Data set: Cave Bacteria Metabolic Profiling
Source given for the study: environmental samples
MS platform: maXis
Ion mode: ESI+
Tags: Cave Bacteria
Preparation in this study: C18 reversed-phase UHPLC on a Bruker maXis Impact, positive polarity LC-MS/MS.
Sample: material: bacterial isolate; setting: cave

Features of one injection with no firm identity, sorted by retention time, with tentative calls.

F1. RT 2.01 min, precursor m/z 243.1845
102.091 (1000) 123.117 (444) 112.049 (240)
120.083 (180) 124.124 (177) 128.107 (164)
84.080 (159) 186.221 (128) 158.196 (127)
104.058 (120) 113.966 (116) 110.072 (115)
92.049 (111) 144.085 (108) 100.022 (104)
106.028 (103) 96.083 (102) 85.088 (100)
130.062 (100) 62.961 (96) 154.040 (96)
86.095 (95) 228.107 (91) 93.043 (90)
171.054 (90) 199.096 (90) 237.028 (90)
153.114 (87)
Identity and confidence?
Fragments with one fitting formula: 86.095 C5H12N+, 84.080 C5H10N+. Formula: undetermined. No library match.

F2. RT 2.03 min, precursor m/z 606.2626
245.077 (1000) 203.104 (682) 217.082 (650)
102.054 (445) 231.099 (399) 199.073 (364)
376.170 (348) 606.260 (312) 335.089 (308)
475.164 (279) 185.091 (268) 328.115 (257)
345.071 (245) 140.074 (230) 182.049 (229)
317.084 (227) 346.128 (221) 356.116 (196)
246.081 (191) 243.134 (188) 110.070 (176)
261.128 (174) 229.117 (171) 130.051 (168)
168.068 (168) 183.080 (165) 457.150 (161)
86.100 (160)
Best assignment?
Likely formula C24H39N5O13 ([M+H]+, ion C24H40N5O13+).
Assigned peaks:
m/z 110.070 C5H8N3+
m/z 130.051 C5H8NO3+
m/z 183.080 C13H11O+
m/z 199.073 C8H11N2O4+
m/z 203.104 C8H15N2O4+
m/z 217.082 C8H13N2O5+
m/z 243.134 C11H19N2O4+
m/z 245.077 C9H13N2O6+
m/z 261.128 C19H17O+
m/z 345.071 C11H13N4O9+
m/z 346.128 C13H20N3O8+
m/z 356.116 C12H22NO11+
m/z 457.150 C19H25N2O11+
m/z 475.164 C18H27N4O11+
m/z 606.260 C24H40N5O13+ (precursor)

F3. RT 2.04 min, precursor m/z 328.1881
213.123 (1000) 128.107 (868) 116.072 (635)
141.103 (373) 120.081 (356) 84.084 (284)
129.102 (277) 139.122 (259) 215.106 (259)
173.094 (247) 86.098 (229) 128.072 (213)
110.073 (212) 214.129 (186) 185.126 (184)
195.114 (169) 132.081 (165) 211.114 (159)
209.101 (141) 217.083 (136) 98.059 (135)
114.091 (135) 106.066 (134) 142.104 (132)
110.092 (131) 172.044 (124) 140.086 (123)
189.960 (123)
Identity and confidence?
Fragments with one fitting formula: 116.072 C5H10NO2+, 106.066 C7H8N+, 86.098 C5H12N+. Formula: undetermined. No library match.

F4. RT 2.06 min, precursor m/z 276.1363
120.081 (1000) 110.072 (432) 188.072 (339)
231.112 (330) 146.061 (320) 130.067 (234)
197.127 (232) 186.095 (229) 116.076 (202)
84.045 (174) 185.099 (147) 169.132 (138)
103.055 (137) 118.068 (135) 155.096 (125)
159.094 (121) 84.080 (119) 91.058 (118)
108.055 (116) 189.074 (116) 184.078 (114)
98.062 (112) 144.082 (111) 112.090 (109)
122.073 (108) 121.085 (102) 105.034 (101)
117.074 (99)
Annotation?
Tentative composition C14H18N3O3+. A better scan would help confirm this.
Assigned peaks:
m/z 84.045 C4H6NO+
m/z 84.080 C5H10N+
m/z 98.062 C5H8NO+
m/z 103.055 C8H7+
m/z 105.034 C7H5O+
m/z 108.055 C5H6N3+
m/z 110.072 C5H8N3+
m/z 120.081 C8H10N+
m/z 130.067 C9H8N+
m/z 144.082 C10H10N+
m/z 146.061 C9H8NO+
m/z 184.078 C12H10NO+ (C2H8N2O2 lost)
m/z 188.072 C11H10NO2+ (C3H8N2O lost)
m/z 231.112 C13H15N2O2+ (CH3NO lost)
Structure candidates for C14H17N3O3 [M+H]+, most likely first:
Alanyl-tryptophan, CC(N)C(=O)NC(Cc1c[nH]c2ccccc12)C(=O)O (24%)
other (76%)

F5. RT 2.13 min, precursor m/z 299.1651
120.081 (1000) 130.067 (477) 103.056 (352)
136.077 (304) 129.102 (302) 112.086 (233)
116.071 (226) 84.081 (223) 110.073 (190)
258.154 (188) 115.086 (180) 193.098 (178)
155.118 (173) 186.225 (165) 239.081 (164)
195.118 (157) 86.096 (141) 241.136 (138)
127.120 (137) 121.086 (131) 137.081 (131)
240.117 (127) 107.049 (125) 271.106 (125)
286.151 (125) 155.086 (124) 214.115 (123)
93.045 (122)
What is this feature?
Fragments with one fitting formula: 115.086 C5H11N2O+, 86.096 C5H12N+, 84.081 C5H10N+. Formula: undetermined. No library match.

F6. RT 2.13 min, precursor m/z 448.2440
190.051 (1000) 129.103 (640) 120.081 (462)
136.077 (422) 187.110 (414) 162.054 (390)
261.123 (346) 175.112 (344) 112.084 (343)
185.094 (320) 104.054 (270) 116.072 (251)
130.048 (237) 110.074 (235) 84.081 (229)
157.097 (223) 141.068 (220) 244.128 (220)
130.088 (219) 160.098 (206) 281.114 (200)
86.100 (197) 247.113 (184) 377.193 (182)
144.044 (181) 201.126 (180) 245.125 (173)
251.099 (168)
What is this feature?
Fragments with one fitting formula: 116.072 C5H10NO2+, 84.081 C5H10N+. Formula: undetermined. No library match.

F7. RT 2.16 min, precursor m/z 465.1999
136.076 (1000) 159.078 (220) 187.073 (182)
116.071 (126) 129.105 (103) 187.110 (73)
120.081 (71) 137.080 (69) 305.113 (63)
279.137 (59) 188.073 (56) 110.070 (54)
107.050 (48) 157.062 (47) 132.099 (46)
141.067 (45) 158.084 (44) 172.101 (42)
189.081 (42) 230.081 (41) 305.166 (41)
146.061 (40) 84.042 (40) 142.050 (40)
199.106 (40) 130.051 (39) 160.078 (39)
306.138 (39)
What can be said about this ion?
Likely formula C21H28N4O8 ([M+H]+, ion C21H29N4O8+). A better scan would help confirm this.
Assigned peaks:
m/z 107.050 C7H7O+
m/z 110.070 C5H8N3+
m/z 116.071 C5H10NO2+
m/z 120.081 C8H10N+
m/z 136.076 C8H10NO+
m/z 141.067 C6H9N2O2+
m/z 142.050 C6H8NO3+
m/z 146.061 C9H8NO+
m/z 157.062 C6H9N2O3+
m/z 159.078 C6H11N2O3+
m/z 187.073 C7H11N2O4+
m/z 230.081 C13H12NO3+
m/z 305.113 C15H17N2O5+
m/z 305.166 C20H21N2O+

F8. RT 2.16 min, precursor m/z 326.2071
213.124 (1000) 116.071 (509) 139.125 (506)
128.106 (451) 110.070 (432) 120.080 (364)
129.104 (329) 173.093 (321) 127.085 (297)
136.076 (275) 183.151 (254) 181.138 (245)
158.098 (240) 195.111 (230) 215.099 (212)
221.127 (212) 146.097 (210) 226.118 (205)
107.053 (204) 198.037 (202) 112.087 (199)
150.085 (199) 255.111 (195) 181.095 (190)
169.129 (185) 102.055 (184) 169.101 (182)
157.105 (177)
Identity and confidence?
Likely formula C16H27N3O4 ([M+H]+, ion C16H28N3O4+). A better scan would help confirm this.
Assigned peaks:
m/z 102.055 C4H8NO2+
m/z 110.070 C5H8N3+
m/z 112.087 C5H10N3+
m/z 116.071 C5H10NO2+
m/z 120.080 C8H10N+
m/z 128.106 C7H14NO+
m/z 129.104 C6H13N2O+
m/z 136.076 C8H10NO+
m/z 146.097 C10H12N+
m/z 158.098 C11H12N+
m/z 169.101 C13H13+
m/z 173.093 C7H13N2O3+
m/z 183.151 C10H19N2O+
m/z 195.111 C10H15N2O2+
m/z 213.124 C10H17N2O3+
m/z 221.127 C12H17N2O2+
m/z 226.118 C10H16N3O3+
Structure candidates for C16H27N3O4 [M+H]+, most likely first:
Pro-Pro-Ile, CCC(C)C(NC(=O)C1CCCN1C(=O)C1CCCN1)C(=O)O (10%)
CC(C)C(NC(=O)C1CCN(C(=O)C2CCCN2)CC1)C(=O)O (5%)
Ile-Pro-Pro, CCC(C)C(N)C(=O)N1CCCC1C(=O)N1CCCC1C(=O)O (4%)
other (81%)

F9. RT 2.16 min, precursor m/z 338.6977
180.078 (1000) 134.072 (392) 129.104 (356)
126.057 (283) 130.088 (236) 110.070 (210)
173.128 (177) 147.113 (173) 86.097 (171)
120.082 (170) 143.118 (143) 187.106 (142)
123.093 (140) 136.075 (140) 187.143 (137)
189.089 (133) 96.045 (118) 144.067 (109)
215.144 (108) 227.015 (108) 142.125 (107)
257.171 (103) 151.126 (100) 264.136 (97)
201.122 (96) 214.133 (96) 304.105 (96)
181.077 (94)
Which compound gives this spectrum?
Fragments with one fitting formula: 123.093 C7H11N2+, 86.097 C5H12N+. Formula: undetermined. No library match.

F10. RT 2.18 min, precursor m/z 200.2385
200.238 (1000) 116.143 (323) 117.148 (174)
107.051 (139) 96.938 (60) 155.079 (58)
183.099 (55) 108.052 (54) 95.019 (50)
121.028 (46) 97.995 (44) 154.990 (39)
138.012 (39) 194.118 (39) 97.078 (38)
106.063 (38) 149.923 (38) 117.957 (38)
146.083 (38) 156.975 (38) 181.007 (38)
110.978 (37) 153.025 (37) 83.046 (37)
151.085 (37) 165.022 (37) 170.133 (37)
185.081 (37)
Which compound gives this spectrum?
Fragments with one fitting formula: 116.143 C7H18N+. Formula: undetermined. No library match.

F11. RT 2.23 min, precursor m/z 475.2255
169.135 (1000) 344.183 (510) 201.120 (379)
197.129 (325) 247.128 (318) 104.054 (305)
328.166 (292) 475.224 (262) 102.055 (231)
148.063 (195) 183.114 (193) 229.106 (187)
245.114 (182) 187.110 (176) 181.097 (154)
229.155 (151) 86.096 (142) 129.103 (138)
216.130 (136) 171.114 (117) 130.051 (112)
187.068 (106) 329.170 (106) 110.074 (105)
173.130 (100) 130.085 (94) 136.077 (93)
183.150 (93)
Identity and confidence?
Fragments with one fitting formula: 102.055 C4H8NO2+, 86.096 C5H12N+. Formula: undetermined. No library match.

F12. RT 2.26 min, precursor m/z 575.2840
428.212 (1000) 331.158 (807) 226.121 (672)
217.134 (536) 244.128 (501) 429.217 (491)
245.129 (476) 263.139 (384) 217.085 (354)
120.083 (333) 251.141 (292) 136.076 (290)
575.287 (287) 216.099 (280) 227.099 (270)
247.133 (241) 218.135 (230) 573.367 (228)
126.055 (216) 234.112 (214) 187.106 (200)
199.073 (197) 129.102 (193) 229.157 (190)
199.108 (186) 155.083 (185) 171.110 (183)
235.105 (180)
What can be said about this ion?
[M+H]+ of C27H38N6O8; a weak lead is NC(=O)CCC(NC(=O)C1CCCN1C(=O)C1CCCN1C(=O)C(N)Cc1ccccc1)C(=O)NC(CO)C(=O)O or something close to it. Likely class: Polypeptides. A better scan would help confirm this.
Assigned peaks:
m/z 120.083 C8H10N+
m/z 126.055 C6H8NO2+
m/z 129.102 C6H13N2O+
m/z 136.076 C8H10NO+
m/z 155.083 C7H11N2O2+
m/z 199.108 C9H15N2O3+
m/z 216.099 C8H14N3O4+
m/z 217.134 C13H17N2O+
m/z 227.099 C5H15N4O6+
m/z 234.112 C13H16NO3+
m/z 235.105 C7H15N4O5+
m/z 245.129 C14H17N2O2+
m/z 263.139 C14H19N2O3+
m/z 575.287 C27H39N6O8+ (precursor)
Structure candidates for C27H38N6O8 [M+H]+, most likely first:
NC(=O)CCC(NC(=O)C1CCCN1C(=O)C1CCCN1C(=O)C(N)Cc1ccccc1)C(=O)NC(CO)C(=O)O (64%)
other (36%)

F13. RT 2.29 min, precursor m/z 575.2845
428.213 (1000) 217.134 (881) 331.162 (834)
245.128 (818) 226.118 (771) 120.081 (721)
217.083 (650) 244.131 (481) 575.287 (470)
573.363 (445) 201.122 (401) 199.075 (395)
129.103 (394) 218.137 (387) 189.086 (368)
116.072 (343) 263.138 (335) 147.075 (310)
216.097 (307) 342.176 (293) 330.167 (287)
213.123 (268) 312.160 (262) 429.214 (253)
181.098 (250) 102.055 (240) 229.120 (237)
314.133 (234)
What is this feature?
[M+H]+ of C27H38N6O8; a weak lead is NC(=O)CCC(NC(=O)C1CCCN1C(=O)C1CCCN1C(=O)C(N)Cc1ccccc1)C(=O)NC(CO)C(=O)O or something close to it. Likely class: Polypeptides. A better scan would help confirm this.
Assigned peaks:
m/z 102.055 C4H8NO2+
m/z 116.072 C5H10NO2+
m/z 120.081 C8H10N+
m/z 129.103 C6H13N2O+
m/z 181.098 C9H13N2O2+
m/z 189.086 C7H13N2O4+
m/z 213.123 C10H17N2O3+
m/z 217.134 C13H17N2O+
m/z 226.118 C10H16N3O3+
m/z 245.128 C14H17N2O2+
m/z 312.160 C19H22NO3+
m/z 342.176 C14H24N5O5+
m/z 575.287 C27H39N6O8+ (precursor)
Structure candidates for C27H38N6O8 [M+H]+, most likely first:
NC(=O)CCC(NC(=O)C1CCCN1C(=O)C1CCCN1C(=O)C(N)Cc1ccccc1)C(=O)NC(CO)C(=O)O (65%)
other (35%)

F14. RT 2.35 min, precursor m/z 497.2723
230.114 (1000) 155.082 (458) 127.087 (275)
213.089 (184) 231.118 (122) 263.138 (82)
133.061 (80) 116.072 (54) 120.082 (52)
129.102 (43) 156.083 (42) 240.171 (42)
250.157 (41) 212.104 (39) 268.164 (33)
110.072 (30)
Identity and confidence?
[M+H]+ of C22H36N6O7; a weak lead is CCC(C)C(NC(=O)C1CCCN1C(=O)CN)C(=O)N1CCCC1C(=O)NC(CC(N)=O)C(=O)O or something close to it. Likely class: Polypeptides.
Assigned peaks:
m/z 116.072 C5H10NO2+
m/z 120.082 C8H10N+
m/z 127.087 C6H11N2O+
m/z 129.102 C6H13N2O+
m/z 133.061 C4H9N2O3+
m/z 155.082 C7H11N2O2+
m/z 230.114 C9H16N3O4+
m/z 240.171 C12H22N3O2+
m/z 263.138 C14H19N2O3+
Structure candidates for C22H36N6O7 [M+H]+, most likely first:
CCC(C)C(NC(=O)C1CCCN1C(=O)CN)C(=O)N1CCCC1C(=O)NC(CC(N)=O)C(=O)O (30%)
CC(C)CC(NC(=O)C1CCCN1C(=O)CN)C(=O)N1CCCC1C(=O)NC(CC(N)=O)C(=O)O (in silico) (10%)
other (60%)

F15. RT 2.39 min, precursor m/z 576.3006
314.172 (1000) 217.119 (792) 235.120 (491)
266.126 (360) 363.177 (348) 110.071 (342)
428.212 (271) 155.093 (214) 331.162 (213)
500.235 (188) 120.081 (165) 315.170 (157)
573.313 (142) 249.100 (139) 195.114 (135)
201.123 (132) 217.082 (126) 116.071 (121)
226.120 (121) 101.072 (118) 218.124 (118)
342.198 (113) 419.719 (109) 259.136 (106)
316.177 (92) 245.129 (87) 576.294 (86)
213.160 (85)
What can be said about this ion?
Fragments with one fitting formula: 116.071 C5H10NO2+, 101.072 C4H9N2O+. Formula: undetermined. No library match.

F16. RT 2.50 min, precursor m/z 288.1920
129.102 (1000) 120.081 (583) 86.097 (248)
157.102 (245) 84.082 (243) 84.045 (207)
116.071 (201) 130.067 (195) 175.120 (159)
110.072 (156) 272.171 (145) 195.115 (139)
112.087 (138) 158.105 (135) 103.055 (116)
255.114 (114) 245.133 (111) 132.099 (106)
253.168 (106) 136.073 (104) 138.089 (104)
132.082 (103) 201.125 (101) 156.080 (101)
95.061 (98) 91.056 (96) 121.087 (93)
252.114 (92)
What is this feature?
Likely formula C13H25N3O4 ([M+H]+, ion C13H26N3O4+). A better scan would help confirm this.
Assigned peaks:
m/z 84.045 C4H6NO+
m/z 84.082 C5H10N+
m/z 86.097 C5H12N+
m/z 91.056 C7H7+
m/z 95.061 C5H7N2+
m/z 103.055 C8H7+
m/z 110.072 C5H8N3+
m/z 112.087 C5H10N3+
m/z 116.071 C5H10NO2+
m/z 120.081 C8H10N+
m/z 129.102 C6H13N2O+
m/z 130.067 C9H8N+
m/z 132.082 C9H10N+
m/z 138.089 C3H12N3O3+
m/z 156.080 C11H10N+
m/z 157.102 C12H13+
m/z 195.115 C10H15N2O2+ (C3H11NO2 lost)
m/z 201.125 C9H17N2O3+ (C4H9NO lost)
Structure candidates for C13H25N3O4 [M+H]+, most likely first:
Ile-Gly-Val, CCC(C)C(N)C(=O)NCC(=O)NC(C(=O)O)C(C)C (11%)
other (89%)

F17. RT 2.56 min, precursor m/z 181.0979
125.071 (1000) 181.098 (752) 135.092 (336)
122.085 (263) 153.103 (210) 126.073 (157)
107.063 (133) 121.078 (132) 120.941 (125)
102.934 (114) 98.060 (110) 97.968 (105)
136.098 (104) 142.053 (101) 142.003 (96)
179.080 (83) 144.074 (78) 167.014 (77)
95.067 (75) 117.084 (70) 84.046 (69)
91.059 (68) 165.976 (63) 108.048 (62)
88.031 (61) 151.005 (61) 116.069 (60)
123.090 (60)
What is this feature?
Tentative composition C9H13N2O2+.
Assigned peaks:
m/z 84.046 C4H6NO+ (C5H7NO lost)
m/z 98.060 C5H8NO+ (C4H5NO lost)
m/z 116.069 C5H10NO2+ (C4H3N lost)
m/z 121.078 C7H9N2+ (C2H4O2 lost)
m/z 125.071 C6H9N2O+ (C3H4O lost)
m/z 135.092 C8H11N2+ (CH2O2 lost)
m/z 153.103 C8H13N2O+ (CO lost)
m/z 181.098 C9H13N2O2+ (precursor)

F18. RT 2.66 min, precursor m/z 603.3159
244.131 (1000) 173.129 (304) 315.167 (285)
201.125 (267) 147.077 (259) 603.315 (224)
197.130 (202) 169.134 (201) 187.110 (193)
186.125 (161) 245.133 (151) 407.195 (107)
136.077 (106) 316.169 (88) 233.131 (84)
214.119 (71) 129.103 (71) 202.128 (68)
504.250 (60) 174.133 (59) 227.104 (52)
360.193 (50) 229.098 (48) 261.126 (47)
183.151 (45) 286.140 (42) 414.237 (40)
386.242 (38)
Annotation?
Likely formula C29H42N6O8 ([M+H]+, ion C29H43N6O8+).
Assigned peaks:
m/z 129.103 C6H13N2O+
m/z 136.077 C8H10NO+
m/z 147.077 C5H11N2O3+
m/z 169.134 C9H17N2O+
m/z 173.129 C8H17N2O2+
m/z 183.151 C10H19N2O+
m/z 186.125 C8H16N3O2+
m/z 197.130 C10H17N2O2+
m/z 201.125 C9H17N2O3+
m/z 214.119 C9H16N3O3+
m/z 229.098 C13H13N2O2+
m/z 286.140 C12H20N3O5+
m/z 504.250 C24H34N5O7+ (C5H9NO lost)
m/z 603.315 C29H43N6O8+ (precursor)
Structure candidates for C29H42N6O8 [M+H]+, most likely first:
CC(C)C(N)C(=O)N1CCCC1C(=O)NC(Cc1ccc(O)cc1)C(=O)N1CCCC1C(=O)NC(CCC(N)=O)C(=O)O (39%)
CC(C)C(NC(=O)C1CCCN1)C(=O)NC(Cc1ccc(O)cc1)C(=O)NC(CCC(N)=O)C(=O)N1CCCC1C(=O)O (in silico) (4%)
other (57%)

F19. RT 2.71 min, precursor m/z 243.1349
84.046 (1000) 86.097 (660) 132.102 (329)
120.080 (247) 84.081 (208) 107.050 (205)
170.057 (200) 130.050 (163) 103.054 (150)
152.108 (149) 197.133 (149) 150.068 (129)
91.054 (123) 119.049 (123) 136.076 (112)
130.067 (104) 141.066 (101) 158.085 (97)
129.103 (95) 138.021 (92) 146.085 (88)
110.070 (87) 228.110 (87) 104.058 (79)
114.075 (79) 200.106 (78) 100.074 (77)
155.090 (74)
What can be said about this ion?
Tentative composition C11H19N2O4+. Likely class: Carboxylic acids and derivatives.
Assigned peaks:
m/z 84.046 C4H6NO+
m/z 84.081 C5H10N+
m/z 86.097 C5H12N+
m/z 91.054 C7H7+
m/z 103.054 C8H7+
m/z 107.050 C7H7O+
m/z 119.049 C8H7O+
m/z 120.080 C8H10N+
m/z 129.103 C6H13N2O+
m/z 130.050 C5H8NO3+
m/z 130.067 C9H8N+
m/z 132.102 C6H14NO2+
m/z 136.076 C8H10NO+
m/z 141.066 C6H9N2O2+
m/z 152.108 C9H14NO+ (C2H5NO3 lost)
Structure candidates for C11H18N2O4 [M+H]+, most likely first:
Pyroglutamylleucine, CC(C)CC(NC(=O)C1CCC(=O)N1)C(=O)O (10%)
other (90%)
